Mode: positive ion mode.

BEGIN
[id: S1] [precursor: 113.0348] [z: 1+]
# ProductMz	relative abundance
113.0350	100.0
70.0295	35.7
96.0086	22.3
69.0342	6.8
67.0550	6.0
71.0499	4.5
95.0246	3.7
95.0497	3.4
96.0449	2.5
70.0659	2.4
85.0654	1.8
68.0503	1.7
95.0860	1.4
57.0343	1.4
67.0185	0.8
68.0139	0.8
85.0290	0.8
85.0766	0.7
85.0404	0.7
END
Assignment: Likely Uracil, O=c1cc[nH]c(=O)[nH]1 (C4H4N2O2, [M+H]+). Likely class: Diazines. RT 0.4 min.
Structure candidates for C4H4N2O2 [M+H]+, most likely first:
Uracil, O=c1cc[nH]c(=O)[nH]1, p=78%
other, p=22%
Assigned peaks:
m/z 70.0295 C3H4NO+ loss of HNCO
m/z 95.0246 C4H3N2O+ loss of H2O
m/z 96.0086 C4H2NO2+ loss of NH3
m/z 113.0350 C4H5N2O2+ (precursor)

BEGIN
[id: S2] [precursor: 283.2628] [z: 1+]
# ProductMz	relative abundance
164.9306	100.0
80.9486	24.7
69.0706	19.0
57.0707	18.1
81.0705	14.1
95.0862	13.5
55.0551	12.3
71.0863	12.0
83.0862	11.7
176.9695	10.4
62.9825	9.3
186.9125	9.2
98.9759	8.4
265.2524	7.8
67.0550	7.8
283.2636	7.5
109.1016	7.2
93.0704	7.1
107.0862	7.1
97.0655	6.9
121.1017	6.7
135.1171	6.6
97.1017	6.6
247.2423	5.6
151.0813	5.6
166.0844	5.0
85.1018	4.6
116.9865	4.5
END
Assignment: The ion is C18H35O2+. Some main peaks are unassigned, so the spectrum may be mixed. RT 0.4 min.

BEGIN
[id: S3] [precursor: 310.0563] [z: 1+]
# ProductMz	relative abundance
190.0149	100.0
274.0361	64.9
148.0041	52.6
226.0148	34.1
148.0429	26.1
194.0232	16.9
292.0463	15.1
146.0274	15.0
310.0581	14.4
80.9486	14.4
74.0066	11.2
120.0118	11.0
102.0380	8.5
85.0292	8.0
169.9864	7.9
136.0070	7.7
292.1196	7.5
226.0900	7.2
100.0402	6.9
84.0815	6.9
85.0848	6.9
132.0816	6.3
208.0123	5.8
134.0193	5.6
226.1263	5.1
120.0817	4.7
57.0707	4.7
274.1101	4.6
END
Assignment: Likely formula C8H17NO8S ([M+Na]+, ion C8H17NNaO8S+). This scan alone may not settle the call. RT 0.4 min.
Structure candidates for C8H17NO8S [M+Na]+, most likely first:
O=CC(NCCS(=O)(=O)O)C(O)C(O)C(O)CO (in silico), p=13%
other, p=87%
Assigned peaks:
m/z 57.0707 C4H9+
m/z 74.0066 C2H4NS+
m/z 84.0815 C5H10N+
m/z 85.0292 C4H5O2+
m/z 100.0402 C4H6NO2+
m/z 102.0380 C4H8NS+
m/z 120.0118 C3H6NO2S+ loss of C5H11NaO6
m/z 120.0817 C8H10N+ loss of H7NaO8S
m/z 136.0070 C3H6NO3S+ loss of C5H11NaO5
m/z 146.0274 C5H8NO2S+ loss of C3H9NaO6
m/z 148.0041 C2H7NNaO3S+ loss of C6H10O5
m/z 148.0429 C5H10NO2S+ loss of C3H7NaO6
m/z 190.0149 C4H9NNaO4S+ loss of C4H8O4
m/z 292.0463 C8H15NNaO7S+ loss of H2O
m/z 310.0581 C8H17NNaO8S+ (precursor)

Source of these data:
Sample origin: Mus musculus
Acquired on: Q Exactive Plus
Study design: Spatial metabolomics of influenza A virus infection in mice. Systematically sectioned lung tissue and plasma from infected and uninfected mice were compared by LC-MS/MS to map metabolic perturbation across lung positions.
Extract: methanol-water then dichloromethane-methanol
Treatment: uninfected control
Latitude and longitude as deposited: 35.19 N, 97.44 W
Material: plasma
Health: healthy
Method: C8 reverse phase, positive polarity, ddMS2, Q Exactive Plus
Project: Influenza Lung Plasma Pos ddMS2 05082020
